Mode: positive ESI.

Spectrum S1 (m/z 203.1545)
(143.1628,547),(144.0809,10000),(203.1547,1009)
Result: Likely formula C13H18N2 ([M+H]+, ion C13H19N2+). Confidence 0.78. Eluted at 3.2 min.
Peak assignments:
- 144.0809: C10H10N+ (loss of C3H9N)
- 203.1547: C13H19N2+ (precursor)

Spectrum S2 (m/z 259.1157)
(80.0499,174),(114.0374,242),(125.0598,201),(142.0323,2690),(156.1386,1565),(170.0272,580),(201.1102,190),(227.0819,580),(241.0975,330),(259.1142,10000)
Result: Ion formula C10H20NaO6+; adduct and structure open. Another ion of the same compound would help confirm this. Eluted at 3.3 min.

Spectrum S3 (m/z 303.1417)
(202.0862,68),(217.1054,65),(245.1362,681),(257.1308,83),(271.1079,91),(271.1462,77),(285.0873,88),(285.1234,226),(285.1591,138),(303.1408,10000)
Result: Ion formula C12H24NaO7+; adduct and structure open. Another ion of the same compound would help confirm this. Eluted at 3.7 min.

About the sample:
Source given for the study: Ocean Environmental Samples
Mass spectrometer: Q Exactive
Run details: method: Q Exactive
Data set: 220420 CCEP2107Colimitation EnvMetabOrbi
Keywords: Ocean
